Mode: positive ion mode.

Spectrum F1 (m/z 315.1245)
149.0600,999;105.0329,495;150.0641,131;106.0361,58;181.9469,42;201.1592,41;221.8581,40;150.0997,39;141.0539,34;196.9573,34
[M+H]+ of C18H18O5; probably Diethylene glycol dibenzoate, O=C(OCCOCCOC(=O)c1ccccc1)c1ccccc1 or a near isomer. Eluted at 0.0 min.
Chance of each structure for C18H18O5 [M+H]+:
- Diethylene glycol dibenzoate, O=C(OCCOCCOC(=O)c1ccccc1)c1ccccc1: 0.44
- other: 0.56
Peaks:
- 105.0329 C7H5O+
- 149.0600 C9H9O2+

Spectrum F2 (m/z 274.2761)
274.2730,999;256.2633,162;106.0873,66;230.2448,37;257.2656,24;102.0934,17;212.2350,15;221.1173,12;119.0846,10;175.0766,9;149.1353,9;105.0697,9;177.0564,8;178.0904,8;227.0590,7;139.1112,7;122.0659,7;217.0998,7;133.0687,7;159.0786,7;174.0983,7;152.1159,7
C16H36NO2+; most likely C16H35NO2 as [M+H]+. No structure assigned. Eluted at 9.3 min.
Chance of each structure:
- Palmitic acid, CCCCCCCCCCCCCCCC(=O)O as [M+NH4]+: 0.07
- Lauryldiethanolamine, CCCCCCCCCCCCN(CCO)CCO as [M+H]+: 0.04
- other: 0.89
Peaks:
- 106.0873 C4H12NO2+
- 139.1112 C9H15O+
- 212.2350 C14H30N+
- 256.2633 C16H34NO+
- 274.2730 C16H36NO2+ (precursor)

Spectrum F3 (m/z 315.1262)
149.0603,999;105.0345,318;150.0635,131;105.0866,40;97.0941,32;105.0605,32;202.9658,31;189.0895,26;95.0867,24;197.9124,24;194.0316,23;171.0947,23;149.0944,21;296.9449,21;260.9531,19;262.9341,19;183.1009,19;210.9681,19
[M+H]+ of C18H18O5; probably Diethylene glycol dibenzoate, O=C(OCCOCCOC(=O)c1ccccc1)c1ccccc1 or a near isomer. Eluted at 1.8 min.
Chance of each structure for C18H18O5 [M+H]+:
- Diethylene glycol dibenzoate, O=C(OCCOCCOC(=O)c1ccccc1)c1ccccc1: 0.41
- other: 0.59
Peaks:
- 105.0345 C7H5O+
- 149.0603 C9H9O2+

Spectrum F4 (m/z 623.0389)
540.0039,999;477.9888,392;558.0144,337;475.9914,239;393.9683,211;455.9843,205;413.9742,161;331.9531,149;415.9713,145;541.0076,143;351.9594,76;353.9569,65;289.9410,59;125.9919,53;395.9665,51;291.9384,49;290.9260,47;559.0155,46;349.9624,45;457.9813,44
Reads as inorganic or metal-containing ion. This scan alone may not settle the call. Eluted at 2.5 min.

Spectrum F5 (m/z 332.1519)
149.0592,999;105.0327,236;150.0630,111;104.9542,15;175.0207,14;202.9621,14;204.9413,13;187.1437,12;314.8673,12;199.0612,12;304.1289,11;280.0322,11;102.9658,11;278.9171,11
[M+NH4]+ of C18H18O5; probably Diethylene glycol dibenzoate, O=C(OCCOCCOC(=O)c1ccccc1)c1ccccc1 or a near isomer. Likely class: Benzene and substituted derivatives. Eluted at 0.3 min.
Chance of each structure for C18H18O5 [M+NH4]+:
- Diethylene glycol dibenzoate, O=C(OCCOCCOC(=O)c1ccccc1)c1ccccc1: 0.49
- other: 0.51
Peaks:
- 105.0327 C7H5O+
- 149.0592 C9H9O2+

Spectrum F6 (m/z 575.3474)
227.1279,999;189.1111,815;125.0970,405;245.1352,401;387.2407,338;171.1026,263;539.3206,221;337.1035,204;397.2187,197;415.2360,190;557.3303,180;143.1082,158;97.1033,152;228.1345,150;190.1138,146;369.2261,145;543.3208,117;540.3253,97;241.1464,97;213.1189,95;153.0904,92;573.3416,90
C29H51O11+; most likely C29H50O11 as [M+H]+. No structure assigned. Eluted at 10.4 min.
Peaks:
- 125.0970 C8H13O+
- 143.1082 C8H15O2+
- 153.0904 C9H13O2+
- 171.1026 C9H15O3+
- 189.1111 C9H17O4+
- 227.1279 C12H19O4+
- 245.1352 C19H17+
- 369.2261 C20H33O6+
- 387.2407 C20H35O7+
- 397.2187 C21H33O7+
- 415.2360 C21H35O8+
- 539.3206 C29H47O9+
- 543.3208 C28H47O10+
- 557.3303 C29H49O10+

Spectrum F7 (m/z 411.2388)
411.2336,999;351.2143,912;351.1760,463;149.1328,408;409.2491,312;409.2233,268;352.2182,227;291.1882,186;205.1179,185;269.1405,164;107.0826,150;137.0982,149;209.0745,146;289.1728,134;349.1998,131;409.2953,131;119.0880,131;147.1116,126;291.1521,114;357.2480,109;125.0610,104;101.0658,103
Mass differences fit C2H4O2 to 351.2143. Fragments with one fitting formula: 147.1116 C6H15N2O2+. Eluted at 10.6 min.

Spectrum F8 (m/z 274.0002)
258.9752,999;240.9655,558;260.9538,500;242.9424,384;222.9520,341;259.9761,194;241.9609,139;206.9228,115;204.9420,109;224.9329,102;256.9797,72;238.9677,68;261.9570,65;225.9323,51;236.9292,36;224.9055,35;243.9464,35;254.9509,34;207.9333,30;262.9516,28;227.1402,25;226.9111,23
Reads as inorganic or metal-containing ion. Eluted at 7.9 min.

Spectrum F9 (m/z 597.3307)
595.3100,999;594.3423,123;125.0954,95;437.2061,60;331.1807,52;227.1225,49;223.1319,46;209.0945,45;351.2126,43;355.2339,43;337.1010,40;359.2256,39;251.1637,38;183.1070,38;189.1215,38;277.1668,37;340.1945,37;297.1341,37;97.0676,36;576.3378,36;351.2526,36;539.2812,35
Ion formula probably C29H50NaO11+. This scan alone may not settle the call. Eluted at 10.4 min.

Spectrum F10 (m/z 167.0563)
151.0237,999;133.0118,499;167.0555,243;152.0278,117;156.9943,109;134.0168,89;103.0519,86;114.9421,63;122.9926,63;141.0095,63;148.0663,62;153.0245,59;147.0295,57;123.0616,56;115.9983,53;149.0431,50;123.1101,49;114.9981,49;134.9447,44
C5H11O6+; most likely C5H10O6 as [M+H]+. No structure assigned. This scan alone may not settle the call. Eluted at 7.9 min.
Peaks:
- 122.9926 C2H3O6+
- 133.0118 C4H5O5+
- 149.0431 C5H9O5+
- 151.0237 C4H7O6+
- 167.0555 C5H11O6+ (precursor)

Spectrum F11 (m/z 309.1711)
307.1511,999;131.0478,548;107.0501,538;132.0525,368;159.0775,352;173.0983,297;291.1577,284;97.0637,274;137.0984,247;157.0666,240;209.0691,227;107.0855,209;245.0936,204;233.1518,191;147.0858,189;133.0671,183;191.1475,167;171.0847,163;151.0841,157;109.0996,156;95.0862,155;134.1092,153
Mass differences fit H2O to 291.1577. Fragments with one fitting formula: 95.0862 C7H11+. Eluted at 9.0 min.

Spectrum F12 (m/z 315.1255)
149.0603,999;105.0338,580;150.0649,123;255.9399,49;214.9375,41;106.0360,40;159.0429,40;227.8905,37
[M+H]+ of C18H18O5; probably Diethylene glycol dibenzoate, O=C(OCCOCCOC(=O)c1ccccc1)c1ccccc1 or a near isomer. Eluted at 6.0 min.
Chance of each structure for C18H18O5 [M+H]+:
- Diethylene glycol dibenzoate, O=C(OCCOCCOC(=O)c1ccccc1)c1ccccc1: 0.47
- other: 0.53
Peaks:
- 105.0338 C7H5O+
- 149.0603 C9H9O2+

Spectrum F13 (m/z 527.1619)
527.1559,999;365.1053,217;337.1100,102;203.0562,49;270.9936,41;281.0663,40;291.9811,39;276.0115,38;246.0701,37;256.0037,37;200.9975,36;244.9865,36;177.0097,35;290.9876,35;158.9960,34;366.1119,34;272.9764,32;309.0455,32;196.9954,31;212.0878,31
The ion is C18H32NaO16+. This scan alone may not settle the call. Eluted at 1.3 min.
Peaks:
- 203.0562 C8H11O6+
- 365.1053 C12H22NaO11+
- 527.1559 C18H32NaO16+ (precursor)

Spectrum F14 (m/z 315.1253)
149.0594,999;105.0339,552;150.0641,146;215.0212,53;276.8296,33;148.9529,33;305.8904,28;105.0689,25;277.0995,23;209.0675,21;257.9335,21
[M+H]+ of C18H18O5; probably Diethylene glycol dibenzoate, O=C(OCCOCCOC(=O)c1ccccc1)c1ccccc1 or a near isomer. Eluted at 3.9 min.
Chance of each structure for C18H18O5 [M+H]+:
- Diethylene glycol dibenzoate, O=C(OCCOCCOC(=O)c1ccccc1)c1ccccc1: 0.47
- other: 0.53
Peaks:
- 105.0339 C7H5O+
- 149.0594 C9H9O2+

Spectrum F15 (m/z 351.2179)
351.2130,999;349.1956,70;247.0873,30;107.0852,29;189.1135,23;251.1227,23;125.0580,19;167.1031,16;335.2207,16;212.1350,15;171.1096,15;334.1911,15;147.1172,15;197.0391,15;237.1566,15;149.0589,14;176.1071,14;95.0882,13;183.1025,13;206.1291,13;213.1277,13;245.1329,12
Mass differences fit NH3 to 334.1911. Eluted at 9.7 min.

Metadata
Study organism: Colostethus panamansis
Mass spectrometer: maXis
Sample metadata: setting: dorsal skin; medium: R2A broth; extract: ethyl acetate
Data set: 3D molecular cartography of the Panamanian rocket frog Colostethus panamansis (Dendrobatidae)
